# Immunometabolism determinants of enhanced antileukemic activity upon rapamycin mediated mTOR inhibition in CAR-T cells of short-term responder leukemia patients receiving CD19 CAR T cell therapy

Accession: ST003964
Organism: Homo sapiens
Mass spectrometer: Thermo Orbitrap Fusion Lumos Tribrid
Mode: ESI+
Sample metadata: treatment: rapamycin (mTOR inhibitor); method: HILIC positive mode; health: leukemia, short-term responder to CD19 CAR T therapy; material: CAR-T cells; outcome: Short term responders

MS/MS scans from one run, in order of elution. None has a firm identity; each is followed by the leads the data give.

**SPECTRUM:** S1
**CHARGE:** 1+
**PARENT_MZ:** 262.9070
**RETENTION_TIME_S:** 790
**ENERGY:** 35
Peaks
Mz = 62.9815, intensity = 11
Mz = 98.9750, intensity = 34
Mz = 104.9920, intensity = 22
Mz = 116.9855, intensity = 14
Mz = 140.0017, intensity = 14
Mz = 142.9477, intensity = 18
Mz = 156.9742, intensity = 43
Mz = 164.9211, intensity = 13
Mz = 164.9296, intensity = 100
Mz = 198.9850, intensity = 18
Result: Reads as inorganic or metal-containing ion. Estimated probability 0.80. The spectrum may be mixed.

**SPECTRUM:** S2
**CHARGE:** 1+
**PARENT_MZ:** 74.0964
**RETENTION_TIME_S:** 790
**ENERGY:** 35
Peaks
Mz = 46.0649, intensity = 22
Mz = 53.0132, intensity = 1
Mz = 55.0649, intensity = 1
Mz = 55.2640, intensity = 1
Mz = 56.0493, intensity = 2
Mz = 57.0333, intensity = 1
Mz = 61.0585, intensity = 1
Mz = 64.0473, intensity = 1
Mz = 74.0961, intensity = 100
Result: Composition C4H12N+; not identified further. Likely class: Organonitrogen compounds. Possibly formed in the source. Estimated probability 1.00.
Peak assignments: 46.0649 = C2H8N+ | 74.0961 = C4H12N+ precursor

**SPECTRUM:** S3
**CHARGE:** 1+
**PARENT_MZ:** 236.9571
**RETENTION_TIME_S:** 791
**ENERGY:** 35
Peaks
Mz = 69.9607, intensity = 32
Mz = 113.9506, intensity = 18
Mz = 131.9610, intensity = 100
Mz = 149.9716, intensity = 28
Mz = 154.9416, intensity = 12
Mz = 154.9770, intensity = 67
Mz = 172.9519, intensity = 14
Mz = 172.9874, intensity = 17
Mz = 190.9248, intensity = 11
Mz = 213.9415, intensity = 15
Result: Reads as inorganic or metal-containing ion. Estimated probability 0.80.

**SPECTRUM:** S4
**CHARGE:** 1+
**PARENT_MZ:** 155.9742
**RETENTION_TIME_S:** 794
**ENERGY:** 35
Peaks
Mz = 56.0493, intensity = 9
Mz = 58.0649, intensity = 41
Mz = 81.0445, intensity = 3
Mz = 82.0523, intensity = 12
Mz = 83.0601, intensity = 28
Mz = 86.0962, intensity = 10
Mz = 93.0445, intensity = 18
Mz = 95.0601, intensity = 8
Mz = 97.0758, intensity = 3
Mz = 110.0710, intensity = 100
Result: Unknown. The spectrum may be mixed.

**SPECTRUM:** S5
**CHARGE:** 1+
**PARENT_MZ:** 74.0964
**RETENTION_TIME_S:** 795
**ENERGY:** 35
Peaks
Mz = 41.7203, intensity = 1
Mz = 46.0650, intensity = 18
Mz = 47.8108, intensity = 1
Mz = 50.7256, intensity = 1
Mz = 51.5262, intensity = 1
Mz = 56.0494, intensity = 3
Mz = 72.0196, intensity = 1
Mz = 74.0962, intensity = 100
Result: Composition C4H12N+; not identified further. Likely class: Organonitrogen compounds. Possibly formed in the source. Estimated probability 1.00.
Peak assignments: 46.0650 = C2H8N+ | 74.0962 = C4H12N+ precursor

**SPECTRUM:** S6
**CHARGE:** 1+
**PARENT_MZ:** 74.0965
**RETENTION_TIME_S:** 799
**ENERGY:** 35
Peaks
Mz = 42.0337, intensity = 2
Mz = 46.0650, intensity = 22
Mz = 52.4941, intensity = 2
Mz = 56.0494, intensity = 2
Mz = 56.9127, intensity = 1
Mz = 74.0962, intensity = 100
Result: Composition C4H12N+; not identified further. Likely class: Organonitrogen compounds. Possibly formed in the source. Estimated probability 1.00.
Peak assignments: 46.0650 = C2H8N+ | 74.0962 = C4H12N+ precursor

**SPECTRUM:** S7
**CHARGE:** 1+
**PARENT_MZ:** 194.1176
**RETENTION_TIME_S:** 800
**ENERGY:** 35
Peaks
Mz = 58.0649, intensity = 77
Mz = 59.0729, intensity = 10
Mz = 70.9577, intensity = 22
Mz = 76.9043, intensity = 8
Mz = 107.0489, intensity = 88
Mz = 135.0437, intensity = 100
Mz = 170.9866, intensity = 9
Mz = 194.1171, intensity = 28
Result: Neutral losses: C3H9N to 135.0437. By mass alone: 107.0489 C7H7O+, 58.0649 C3H8N+.

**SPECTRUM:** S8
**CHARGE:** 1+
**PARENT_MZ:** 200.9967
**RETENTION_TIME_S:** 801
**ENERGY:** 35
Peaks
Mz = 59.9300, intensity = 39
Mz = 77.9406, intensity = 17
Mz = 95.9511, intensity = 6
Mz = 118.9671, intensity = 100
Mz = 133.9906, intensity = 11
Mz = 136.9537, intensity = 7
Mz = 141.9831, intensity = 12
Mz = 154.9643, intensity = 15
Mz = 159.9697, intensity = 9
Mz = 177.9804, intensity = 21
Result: Reads as inorganic or metal-containing ion. Estimated probability 0.80.

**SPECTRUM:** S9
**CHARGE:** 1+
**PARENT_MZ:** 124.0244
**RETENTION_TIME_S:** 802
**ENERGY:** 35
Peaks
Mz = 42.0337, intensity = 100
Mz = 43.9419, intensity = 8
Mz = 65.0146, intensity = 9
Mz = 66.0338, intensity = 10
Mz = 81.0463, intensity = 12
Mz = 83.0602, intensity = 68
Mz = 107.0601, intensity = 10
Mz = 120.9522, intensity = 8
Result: No annotation.

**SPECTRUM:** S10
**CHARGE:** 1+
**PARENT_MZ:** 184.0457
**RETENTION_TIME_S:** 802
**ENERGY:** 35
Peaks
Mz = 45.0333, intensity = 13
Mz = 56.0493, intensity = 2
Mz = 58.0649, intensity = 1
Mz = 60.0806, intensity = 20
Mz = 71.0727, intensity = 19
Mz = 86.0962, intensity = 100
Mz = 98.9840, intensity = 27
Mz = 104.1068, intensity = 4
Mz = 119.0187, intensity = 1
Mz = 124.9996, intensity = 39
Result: No confident match or formula. The spectrum may be mixed.

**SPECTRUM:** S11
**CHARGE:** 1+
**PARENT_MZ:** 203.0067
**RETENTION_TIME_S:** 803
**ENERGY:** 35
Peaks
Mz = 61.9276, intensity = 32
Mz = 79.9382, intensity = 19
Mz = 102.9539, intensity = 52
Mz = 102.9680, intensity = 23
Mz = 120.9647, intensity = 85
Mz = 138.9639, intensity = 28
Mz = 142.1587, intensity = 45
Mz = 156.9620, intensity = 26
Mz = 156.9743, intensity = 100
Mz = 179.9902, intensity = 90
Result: Reads as inorganic or metal-containing ion. Estimated probability 0.80.

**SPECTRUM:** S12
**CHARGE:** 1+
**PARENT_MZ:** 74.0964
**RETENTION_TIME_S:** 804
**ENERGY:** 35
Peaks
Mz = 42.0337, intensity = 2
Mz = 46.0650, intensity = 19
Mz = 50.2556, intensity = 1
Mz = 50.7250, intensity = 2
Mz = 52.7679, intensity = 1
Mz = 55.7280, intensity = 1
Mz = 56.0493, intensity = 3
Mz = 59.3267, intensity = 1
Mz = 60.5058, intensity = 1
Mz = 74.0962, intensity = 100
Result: Composition C4H12N+; not identified further. Likely class: Organonitrogen compounds. Possibly formed in the source. Estimated probability 1.00.
Peak assignments: 46.0650 = C2H8N+ | 74.0962 = C4H12N+ precursor

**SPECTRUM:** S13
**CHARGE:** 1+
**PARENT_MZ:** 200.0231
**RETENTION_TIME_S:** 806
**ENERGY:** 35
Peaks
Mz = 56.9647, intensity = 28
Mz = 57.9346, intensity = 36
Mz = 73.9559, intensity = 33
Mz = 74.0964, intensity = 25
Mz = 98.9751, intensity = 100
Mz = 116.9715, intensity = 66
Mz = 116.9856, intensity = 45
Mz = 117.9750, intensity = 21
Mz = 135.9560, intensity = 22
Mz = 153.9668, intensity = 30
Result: Reads as inorganic or metal-containing ion. Estimated probability 0.80.

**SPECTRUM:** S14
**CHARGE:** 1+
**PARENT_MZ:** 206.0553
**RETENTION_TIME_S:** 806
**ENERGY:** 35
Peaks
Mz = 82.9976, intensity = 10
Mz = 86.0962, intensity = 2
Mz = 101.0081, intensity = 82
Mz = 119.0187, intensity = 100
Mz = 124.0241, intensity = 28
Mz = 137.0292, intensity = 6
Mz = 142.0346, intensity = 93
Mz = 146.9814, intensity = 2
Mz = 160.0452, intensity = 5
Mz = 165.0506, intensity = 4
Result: Tentative composition C5H14NNaO4P+.

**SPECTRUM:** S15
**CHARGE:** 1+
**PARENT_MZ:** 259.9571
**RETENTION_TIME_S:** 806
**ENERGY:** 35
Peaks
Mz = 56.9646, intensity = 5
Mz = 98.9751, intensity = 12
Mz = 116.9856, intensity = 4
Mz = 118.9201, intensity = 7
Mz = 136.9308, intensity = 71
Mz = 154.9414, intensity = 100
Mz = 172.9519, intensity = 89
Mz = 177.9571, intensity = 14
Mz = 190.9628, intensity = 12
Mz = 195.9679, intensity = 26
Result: Reads as inorganic or metal-containing ion. Estimated probability 0.80.

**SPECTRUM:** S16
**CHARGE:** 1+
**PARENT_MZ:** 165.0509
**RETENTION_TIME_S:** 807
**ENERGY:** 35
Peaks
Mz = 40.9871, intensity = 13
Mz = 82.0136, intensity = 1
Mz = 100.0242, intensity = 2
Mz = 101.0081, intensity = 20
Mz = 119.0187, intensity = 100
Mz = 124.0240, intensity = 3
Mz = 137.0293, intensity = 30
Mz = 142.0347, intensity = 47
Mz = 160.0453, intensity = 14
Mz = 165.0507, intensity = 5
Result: Likely magnesium adduct ion: MgC6H9N2O2+. Estimated probability 0.76.

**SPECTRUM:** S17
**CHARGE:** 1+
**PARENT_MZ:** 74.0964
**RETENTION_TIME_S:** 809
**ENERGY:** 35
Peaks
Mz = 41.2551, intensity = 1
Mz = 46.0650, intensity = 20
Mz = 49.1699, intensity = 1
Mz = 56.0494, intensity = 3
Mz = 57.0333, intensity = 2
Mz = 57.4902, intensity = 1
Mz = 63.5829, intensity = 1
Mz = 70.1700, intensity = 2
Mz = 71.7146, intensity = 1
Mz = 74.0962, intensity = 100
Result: Composition C4H12N+; not identified further. Likely class: Organonitrogen compounds. Possibly formed in the source. Estimated probability 1.00.
Peak assignments: 46.0650 = C2H8N+ | 74.0962 = C4H12N+ precursor

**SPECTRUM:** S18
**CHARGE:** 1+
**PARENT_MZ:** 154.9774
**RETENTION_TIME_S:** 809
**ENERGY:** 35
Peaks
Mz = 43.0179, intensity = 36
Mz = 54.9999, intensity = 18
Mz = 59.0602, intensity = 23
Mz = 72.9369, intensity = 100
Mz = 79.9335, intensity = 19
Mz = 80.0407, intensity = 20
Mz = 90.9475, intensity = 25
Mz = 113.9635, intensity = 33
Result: Reads as inorganic or metal-containing ion. Estimated probability 0.80.

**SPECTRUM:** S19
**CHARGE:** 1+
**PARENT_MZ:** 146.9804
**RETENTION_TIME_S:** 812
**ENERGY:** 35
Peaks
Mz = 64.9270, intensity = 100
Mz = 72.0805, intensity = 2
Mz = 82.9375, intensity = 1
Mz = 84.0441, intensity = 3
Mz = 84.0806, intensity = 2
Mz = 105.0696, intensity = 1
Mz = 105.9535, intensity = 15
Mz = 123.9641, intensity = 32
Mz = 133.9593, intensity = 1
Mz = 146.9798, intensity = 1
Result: Reads as inorganic or metal-containing ion. Estimated probability 0.80.

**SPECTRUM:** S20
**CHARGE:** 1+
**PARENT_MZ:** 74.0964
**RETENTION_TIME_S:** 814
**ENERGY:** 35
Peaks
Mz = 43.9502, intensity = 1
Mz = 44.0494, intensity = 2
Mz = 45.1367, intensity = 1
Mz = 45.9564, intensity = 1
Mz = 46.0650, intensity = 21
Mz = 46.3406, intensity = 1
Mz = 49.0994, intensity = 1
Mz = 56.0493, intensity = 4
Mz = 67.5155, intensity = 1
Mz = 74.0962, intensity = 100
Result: Composition C4H12N+; not identified further. Likely class: Organonitrogen compounds. Possibly formed in the source. Estimated probability 1.00.
Peak assignments: 44.0494 = C2H6N+ | 46.0650 = C2H8N+ | 74.0962 = C4H12N+ precursor

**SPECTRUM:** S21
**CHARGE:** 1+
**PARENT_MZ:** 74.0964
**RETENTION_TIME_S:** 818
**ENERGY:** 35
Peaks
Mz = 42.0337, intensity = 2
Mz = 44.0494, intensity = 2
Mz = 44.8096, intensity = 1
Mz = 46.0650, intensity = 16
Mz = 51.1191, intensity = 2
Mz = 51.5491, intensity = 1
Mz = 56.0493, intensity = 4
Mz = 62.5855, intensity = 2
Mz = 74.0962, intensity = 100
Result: Composition C4H12N+; not identified further. Likely class: Organonitrogen compounds. Possibly formed in the source. Estimated probability 1.00.
Peak assignments: 44.0494 = C2H6N+ | 46.0650 = C2H8N+ | 74.0962 = C4H12N+ precursor

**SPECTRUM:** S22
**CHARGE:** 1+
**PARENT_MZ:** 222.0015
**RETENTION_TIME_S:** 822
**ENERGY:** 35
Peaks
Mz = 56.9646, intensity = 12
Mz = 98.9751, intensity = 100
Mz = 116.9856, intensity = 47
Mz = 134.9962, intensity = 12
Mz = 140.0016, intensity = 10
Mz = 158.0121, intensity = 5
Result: Reads as inorganic or metal-containing ion. Estimated probability 0.80.

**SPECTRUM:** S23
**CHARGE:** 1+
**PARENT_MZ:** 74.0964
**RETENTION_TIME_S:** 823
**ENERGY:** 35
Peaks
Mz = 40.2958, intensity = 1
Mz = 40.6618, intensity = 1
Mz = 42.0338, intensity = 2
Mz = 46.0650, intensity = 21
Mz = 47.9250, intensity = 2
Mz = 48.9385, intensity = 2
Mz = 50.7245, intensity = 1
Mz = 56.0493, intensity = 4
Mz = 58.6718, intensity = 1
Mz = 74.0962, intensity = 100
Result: Composition C4H12N+; not identified further. Likely class: Organonitrogen compounds. Possibly formed in the source. Estimated probability 1.00.
Peak assignments: 46.0650 = C2H8N+ | 74.0962 = C4H12N+ precursor

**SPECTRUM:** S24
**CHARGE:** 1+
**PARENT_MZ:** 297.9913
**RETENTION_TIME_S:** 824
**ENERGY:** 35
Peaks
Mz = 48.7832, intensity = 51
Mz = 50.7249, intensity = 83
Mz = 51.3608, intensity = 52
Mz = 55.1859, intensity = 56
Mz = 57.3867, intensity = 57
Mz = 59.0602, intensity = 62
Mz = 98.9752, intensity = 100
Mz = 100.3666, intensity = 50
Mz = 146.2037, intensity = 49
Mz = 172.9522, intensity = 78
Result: Reads as inorganic or metal-containing ion. Estimated probability 0.80.

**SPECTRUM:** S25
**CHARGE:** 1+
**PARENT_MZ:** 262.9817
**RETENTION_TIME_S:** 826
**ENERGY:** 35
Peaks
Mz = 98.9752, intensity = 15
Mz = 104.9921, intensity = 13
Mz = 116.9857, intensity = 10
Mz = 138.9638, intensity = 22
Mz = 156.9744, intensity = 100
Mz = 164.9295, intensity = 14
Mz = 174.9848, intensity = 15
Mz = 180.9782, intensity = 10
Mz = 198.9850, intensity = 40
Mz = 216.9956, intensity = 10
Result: Reads as inorganic or metal-containing ion. Estimated probability 0.80.

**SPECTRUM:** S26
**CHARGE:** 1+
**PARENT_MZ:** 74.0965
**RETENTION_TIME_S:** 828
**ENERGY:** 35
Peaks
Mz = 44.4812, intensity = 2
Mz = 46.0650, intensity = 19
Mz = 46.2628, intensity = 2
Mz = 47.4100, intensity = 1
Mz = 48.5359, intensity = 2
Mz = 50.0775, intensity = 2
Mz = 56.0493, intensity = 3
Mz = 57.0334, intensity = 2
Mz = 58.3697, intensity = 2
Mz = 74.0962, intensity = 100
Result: Composition C4H12N+; not identified further. Likely class: Organonitrogen compounds. Possibly formed in the source. Estimated probability 1.00.
Peak assignments: 46.0650 = C2H8N+ | 74.0962 = C4H12N+ precursor

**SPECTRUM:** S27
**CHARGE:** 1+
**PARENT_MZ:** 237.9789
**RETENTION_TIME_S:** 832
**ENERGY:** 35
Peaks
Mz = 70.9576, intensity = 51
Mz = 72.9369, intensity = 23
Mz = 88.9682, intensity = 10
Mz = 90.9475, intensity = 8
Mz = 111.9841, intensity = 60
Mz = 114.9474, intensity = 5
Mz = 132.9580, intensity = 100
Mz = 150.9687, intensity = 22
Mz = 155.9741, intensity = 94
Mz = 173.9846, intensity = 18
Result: Reads as inorganic or metal-containing ion. Estimated probability 0.80.

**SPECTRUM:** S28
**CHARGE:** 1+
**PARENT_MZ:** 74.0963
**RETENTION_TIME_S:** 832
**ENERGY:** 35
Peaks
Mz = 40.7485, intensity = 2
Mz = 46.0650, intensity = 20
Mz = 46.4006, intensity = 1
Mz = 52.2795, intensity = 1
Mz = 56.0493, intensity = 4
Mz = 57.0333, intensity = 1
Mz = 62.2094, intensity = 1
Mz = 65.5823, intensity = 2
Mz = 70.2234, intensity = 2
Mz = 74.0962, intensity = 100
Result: Composition C4H12N+; not identified further. Likely class: Organonitrogen compounds. Possibly formed in the source. Estimated probability 1.00.
Peak assignments: 46.0650 = C2H8N+ | 74.0962 = C4H12N+ precursor

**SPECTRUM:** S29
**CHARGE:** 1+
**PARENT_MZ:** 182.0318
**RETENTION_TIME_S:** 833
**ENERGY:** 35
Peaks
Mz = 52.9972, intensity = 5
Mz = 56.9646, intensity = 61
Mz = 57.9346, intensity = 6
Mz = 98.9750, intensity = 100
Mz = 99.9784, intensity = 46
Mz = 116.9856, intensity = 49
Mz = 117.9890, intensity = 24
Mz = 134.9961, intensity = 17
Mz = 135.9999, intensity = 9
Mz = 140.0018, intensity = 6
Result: Reads as inorganic or metal-containing ion. Estimated probability 0.80.

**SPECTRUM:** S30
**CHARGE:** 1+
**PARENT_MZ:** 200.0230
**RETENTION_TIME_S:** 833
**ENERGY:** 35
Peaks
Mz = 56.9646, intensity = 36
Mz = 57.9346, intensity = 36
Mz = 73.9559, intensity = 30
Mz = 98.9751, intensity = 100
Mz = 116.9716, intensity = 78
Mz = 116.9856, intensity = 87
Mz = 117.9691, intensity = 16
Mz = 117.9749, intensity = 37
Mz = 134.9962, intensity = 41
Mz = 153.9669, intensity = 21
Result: Reads as inorganic or metal-containing ion. Estimated probability 0.80.
